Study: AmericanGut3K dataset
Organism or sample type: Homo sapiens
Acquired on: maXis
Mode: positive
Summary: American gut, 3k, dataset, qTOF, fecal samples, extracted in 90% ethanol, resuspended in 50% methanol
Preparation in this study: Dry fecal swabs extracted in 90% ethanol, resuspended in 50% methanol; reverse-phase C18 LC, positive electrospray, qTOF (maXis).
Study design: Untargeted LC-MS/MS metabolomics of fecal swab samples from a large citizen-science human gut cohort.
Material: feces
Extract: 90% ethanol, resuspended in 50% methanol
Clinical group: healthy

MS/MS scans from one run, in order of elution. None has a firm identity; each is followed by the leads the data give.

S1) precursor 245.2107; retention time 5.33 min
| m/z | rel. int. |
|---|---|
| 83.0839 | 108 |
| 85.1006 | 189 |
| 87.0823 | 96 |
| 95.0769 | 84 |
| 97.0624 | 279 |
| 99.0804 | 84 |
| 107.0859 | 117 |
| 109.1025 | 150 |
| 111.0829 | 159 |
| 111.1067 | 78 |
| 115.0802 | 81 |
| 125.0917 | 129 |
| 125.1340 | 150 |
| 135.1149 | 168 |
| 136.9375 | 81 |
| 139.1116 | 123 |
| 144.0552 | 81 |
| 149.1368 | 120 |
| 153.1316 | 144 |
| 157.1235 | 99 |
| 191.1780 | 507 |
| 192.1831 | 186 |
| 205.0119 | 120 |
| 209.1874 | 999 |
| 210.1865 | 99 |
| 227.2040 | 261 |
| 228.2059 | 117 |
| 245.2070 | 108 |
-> The ion is C14H29O3+. This ion alone may not settle the call.

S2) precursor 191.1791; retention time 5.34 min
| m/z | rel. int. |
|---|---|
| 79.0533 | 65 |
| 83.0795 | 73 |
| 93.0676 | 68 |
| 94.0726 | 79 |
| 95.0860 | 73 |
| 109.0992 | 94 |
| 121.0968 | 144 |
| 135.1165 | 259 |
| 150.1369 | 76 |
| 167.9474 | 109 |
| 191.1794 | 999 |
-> The ion is C14H23+. Possibly formed in the source.

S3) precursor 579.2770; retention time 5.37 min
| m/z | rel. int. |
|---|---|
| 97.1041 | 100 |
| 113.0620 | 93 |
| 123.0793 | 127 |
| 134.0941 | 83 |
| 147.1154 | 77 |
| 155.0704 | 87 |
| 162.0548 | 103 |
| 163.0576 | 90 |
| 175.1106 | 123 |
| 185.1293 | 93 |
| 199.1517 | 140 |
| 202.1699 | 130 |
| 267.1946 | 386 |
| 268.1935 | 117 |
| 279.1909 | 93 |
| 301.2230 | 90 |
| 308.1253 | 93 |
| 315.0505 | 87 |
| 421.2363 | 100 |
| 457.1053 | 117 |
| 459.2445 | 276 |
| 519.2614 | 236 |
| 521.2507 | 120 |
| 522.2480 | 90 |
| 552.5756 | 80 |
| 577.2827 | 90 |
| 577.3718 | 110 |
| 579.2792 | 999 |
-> Ion formula probably C28H44NaO11+. This scan alone may not settle the call.

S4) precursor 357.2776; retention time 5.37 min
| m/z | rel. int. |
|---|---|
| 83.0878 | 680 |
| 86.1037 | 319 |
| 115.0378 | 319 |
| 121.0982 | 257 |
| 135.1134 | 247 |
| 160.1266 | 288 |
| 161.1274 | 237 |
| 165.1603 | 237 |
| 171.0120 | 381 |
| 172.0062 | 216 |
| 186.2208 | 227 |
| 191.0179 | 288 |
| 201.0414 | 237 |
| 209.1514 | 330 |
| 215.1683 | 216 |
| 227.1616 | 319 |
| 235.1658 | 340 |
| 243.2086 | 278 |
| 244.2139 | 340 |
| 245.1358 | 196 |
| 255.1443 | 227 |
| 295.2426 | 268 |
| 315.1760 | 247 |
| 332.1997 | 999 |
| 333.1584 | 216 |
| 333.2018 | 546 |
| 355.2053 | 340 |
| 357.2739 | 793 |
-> The ion is C24H37O2+. This scan alone may not settle the call.

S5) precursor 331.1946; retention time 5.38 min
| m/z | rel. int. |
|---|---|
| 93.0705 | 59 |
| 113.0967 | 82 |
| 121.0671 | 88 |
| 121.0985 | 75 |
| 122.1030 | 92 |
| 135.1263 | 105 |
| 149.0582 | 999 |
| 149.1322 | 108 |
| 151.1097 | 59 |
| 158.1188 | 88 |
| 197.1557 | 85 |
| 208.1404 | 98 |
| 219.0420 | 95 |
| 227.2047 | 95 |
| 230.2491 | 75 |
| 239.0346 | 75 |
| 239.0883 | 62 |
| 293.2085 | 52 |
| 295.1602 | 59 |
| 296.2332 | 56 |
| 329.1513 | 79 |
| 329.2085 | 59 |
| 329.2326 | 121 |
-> Ion formula probably C17H31O4S+. This scan alone may not settle the call. (p = 0.67).
Annotated peaks: 93.0705: C7H9+; 121.0671: C5H13OS+; 149.0582: C9H9O2+; 149.1322: C11H17+

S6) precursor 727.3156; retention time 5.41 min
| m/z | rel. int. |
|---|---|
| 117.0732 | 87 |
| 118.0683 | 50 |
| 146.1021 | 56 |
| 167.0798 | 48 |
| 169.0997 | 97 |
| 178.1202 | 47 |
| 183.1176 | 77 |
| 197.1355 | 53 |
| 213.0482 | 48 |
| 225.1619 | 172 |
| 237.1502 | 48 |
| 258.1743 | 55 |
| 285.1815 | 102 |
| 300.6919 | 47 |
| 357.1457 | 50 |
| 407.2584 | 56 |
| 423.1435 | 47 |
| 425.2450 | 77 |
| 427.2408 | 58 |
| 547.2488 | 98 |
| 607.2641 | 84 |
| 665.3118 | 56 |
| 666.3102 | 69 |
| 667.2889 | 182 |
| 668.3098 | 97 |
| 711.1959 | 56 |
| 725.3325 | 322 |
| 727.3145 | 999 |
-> Ion formula probably C33H52NaO16+. This ion alone may not settle the call.

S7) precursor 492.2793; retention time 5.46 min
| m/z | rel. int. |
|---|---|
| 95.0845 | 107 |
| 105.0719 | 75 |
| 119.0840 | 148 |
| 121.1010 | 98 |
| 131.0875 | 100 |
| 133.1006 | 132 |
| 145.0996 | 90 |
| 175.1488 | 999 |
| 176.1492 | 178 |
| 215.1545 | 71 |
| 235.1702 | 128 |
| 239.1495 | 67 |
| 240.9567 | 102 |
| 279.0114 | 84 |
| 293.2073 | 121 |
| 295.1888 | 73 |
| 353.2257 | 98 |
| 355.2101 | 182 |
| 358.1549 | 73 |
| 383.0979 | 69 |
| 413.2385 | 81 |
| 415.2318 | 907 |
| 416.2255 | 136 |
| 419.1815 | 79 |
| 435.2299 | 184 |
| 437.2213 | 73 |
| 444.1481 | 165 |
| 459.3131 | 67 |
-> The ion is C23H42NO10+. This scan alone may not settle the call.

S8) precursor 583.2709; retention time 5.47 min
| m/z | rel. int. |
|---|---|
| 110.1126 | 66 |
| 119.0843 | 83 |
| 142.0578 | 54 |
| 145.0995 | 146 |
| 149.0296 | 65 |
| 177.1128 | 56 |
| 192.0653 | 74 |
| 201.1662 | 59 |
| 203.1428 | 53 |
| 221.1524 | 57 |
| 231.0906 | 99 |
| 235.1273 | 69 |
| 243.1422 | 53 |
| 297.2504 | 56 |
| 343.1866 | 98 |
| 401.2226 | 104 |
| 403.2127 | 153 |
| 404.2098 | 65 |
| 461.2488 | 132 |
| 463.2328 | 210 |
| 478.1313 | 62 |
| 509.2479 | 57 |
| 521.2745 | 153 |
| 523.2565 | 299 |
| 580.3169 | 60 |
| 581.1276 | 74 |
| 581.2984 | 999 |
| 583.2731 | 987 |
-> Ion formula probably C27H44NaO12+. This scan alone may not settle the call.

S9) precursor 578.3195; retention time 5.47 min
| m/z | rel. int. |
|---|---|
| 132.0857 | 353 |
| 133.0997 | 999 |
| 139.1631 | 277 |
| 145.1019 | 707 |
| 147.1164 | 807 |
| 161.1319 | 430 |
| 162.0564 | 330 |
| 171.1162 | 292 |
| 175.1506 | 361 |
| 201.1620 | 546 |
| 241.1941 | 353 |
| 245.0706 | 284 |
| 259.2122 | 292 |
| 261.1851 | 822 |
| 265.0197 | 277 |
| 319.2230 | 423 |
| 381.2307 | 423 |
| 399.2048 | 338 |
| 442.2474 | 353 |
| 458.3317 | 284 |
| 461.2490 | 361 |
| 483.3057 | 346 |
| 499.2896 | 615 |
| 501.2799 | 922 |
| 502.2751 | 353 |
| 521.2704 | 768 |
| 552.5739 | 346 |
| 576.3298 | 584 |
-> Ion formula probably C27H48NO12+. This scan alone may not settle the call.

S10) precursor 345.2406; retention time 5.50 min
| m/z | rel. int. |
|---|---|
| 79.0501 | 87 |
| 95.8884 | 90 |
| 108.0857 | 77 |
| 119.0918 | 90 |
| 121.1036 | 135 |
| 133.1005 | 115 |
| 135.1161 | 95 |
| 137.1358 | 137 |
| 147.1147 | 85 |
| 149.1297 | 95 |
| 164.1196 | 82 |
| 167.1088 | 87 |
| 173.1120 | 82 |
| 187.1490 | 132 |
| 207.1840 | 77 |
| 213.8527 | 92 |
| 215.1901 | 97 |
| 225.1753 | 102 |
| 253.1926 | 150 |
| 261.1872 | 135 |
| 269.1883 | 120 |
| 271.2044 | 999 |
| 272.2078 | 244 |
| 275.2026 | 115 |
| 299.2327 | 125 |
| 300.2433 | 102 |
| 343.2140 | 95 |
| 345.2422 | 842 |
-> Ion C22H33O3+, likely [M+H]+ of C22H32O3; structure open. (p = 0.70).
Structure candidates for C22H32O3 [M+H]+, most likely first: 17beta-hydroxy-5alpha-androst-1-en-3-one propionate, CCC(=O)OC1CCC2C3CCC4CC(=O)C=CC4(C)C3CCC12C, p=32%; CCC(=O)OC1CCC2C3CCC4=CCCCC4(C=O)C3CCC12C, p=7%; something else, p=61%
Annotated peaks: 133.1005: C10H13+; 135.1161: C10H15+; 253.1926: C19H25+; 269.1883: C19H25O+; 271.2044: C19H27O+; 300.2433: C21H32O+•; 345.2422: precursor

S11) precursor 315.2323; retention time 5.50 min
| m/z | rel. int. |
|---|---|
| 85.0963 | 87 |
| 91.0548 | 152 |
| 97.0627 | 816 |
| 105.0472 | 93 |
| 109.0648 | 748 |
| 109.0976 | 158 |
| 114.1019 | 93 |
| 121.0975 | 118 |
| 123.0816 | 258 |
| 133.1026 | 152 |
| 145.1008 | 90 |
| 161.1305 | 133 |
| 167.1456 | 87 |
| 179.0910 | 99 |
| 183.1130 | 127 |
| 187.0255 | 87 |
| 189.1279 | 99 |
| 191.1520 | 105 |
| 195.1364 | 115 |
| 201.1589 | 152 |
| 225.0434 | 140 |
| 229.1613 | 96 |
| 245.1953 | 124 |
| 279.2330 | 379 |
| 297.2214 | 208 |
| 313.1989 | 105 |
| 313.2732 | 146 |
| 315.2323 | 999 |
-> The ion is C21H31O2+. This scan alone may not settle the call.

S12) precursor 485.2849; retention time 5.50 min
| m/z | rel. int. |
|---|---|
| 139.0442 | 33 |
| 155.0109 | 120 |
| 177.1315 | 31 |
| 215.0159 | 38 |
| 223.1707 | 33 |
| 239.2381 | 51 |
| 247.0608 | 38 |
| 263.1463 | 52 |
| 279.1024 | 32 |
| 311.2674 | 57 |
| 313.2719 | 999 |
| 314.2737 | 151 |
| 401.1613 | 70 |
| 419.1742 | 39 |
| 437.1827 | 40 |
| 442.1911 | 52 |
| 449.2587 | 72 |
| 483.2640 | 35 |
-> Likely the lipid LPG 16:0 (C22H45O9P, [M+H]+). (p = 0.75).
Annotated peaks: 263.1463: C12H23O6+; 313.2719: C19H37O3+

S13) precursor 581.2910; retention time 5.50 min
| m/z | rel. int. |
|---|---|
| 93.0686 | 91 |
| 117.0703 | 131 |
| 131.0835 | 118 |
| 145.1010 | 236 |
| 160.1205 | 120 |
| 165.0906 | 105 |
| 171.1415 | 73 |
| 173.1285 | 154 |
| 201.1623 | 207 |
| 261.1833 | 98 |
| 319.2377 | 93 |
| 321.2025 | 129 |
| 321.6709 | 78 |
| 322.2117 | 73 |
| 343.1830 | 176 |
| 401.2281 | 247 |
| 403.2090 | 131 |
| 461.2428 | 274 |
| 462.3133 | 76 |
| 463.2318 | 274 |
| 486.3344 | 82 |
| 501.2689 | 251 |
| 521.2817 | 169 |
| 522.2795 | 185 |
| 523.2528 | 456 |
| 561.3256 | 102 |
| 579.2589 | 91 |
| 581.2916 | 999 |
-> Ion formula probably C30H45O11+. This scan alone may not settle the call. (p = 0.78).
Annotated peaks: 93.0686: C7H9+; 117.0703: C9H9+; 145.1010: C11H13+; 165.0906: C10H13O2+; 201.1623: C15H21+; 261.1833: C17H25O2+; 322.2117: C19H30O4+•; 401.2281: C24H33O5+; 403.2090: C23H31O6+; 463.2318: C25H35O8+; 501.2689: C25H41O10+; 522.2795: C28H42O9+•; 523.2528: C27H39O10+; 581.2916: precursor

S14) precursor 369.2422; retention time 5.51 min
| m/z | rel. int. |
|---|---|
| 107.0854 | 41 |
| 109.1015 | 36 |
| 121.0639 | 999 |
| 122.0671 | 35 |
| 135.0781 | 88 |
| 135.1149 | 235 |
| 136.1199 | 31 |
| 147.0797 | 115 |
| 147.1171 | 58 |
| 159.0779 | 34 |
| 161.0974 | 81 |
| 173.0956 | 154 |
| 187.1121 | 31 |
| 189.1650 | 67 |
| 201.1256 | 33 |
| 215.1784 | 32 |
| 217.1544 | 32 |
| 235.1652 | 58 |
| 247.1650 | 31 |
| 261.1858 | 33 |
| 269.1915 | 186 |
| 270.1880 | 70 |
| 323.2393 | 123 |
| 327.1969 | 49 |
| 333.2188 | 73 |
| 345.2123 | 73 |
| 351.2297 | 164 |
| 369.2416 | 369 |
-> Ion formula probably C24H33O3+. This scan alone may not settle the call. (p = 0.90).
Annotated peaks: 107.0854: C8H11+; 121.0639: C8H9O+; 147.0797: C10H11O+; 147.1171: C11H15+; 173.0956: C12H13O+; 333.2188: C24H29O+; 351.2297: C24H31O2+; 369.2416: precursor

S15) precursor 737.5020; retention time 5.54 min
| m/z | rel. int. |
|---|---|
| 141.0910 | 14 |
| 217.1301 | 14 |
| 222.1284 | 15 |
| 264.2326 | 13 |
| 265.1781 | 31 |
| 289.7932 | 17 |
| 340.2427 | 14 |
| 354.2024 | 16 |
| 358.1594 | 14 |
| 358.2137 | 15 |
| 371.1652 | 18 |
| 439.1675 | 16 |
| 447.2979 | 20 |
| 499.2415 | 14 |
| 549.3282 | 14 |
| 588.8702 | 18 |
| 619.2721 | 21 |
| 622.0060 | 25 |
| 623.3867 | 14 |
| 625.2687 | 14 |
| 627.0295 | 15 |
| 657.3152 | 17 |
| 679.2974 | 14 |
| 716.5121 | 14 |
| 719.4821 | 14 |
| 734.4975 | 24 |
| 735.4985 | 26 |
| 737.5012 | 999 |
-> The ion is C36H74NaO13+. This ion alone may not settle the call.
